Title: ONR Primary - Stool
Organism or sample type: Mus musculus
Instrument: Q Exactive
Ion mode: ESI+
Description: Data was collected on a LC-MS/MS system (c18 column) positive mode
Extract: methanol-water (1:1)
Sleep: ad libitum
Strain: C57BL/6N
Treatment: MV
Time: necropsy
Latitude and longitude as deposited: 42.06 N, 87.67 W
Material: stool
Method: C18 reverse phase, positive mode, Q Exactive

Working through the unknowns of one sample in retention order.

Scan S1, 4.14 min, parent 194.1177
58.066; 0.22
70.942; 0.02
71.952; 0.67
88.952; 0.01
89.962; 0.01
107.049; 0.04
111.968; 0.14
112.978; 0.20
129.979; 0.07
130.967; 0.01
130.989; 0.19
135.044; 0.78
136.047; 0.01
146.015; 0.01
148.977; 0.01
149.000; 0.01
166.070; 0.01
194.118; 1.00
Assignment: Likely formula C11H16NO2 ([M]+, ion C11H16NO2+).

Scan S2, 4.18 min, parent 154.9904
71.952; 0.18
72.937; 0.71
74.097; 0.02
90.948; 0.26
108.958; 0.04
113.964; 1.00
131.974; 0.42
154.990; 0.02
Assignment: Likely inorganic or metal-containing ion. Confidence 0.80.

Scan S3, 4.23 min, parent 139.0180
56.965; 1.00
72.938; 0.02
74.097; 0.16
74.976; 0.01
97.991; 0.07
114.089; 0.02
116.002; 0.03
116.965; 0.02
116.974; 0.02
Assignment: Likely inorganic or metal-containing ion. Confidence 0.80.

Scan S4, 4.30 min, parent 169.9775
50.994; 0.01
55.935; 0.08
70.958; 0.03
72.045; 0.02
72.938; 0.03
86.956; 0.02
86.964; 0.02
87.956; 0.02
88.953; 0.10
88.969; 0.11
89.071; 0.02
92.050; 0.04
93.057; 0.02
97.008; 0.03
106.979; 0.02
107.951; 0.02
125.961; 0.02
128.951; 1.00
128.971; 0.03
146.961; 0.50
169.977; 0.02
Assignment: Likely inorganic or metal-containing ion. Confidence 0.80.

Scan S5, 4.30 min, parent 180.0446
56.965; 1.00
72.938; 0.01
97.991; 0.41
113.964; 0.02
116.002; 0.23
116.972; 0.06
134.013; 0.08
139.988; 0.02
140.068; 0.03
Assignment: Likely calcium adduct ion: CaC6H10N3O+. Confidence 0.94.

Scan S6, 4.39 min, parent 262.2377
56.050; 0.03 = C3H6N+
57.070; 0.02 = C4H9+
58.066; 0.04 = C3H8N+
64.978; 0.02
74.060; 0.04 = C3H8NO+
88.076; 0.03 = C4H10NO+
90.977; 0.02
122.081; 0.11 = C4H12NO3+
170.044; 0.02
214.217; 0.37 = C13H28NO+
262.237; 1.00 = C14H32NO3+ (precursor)
Assignment: Tentatively N,N-bis(2-hydroxyethyl)decan-1-amine oxide, CCCCCCCCCC[N+]([O-])(CCO)CCO or a related isomer (C14H31NO3, [M+H]+). Confidence 0.64.
Structure candidates for C14H31NO3 [M+H]+, most likely first: N,N-bis(2-hydroxyethyl)decan-1-amine oxide, CCCCCCCCCC[N+]([O-])(CCO)CCO: 0.64 | something else: 0.36

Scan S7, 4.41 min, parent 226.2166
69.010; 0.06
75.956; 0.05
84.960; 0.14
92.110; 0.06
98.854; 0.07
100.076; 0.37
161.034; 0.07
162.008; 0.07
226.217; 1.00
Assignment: Best ion formula, uncertain: C14H28NO+. This scan alone may not settle the call.

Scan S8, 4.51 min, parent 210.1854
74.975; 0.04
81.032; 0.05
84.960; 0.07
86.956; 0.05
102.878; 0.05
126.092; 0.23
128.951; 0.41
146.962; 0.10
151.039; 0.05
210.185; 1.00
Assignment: The ion is C13H24NO+. This scan alone may not settle the call.
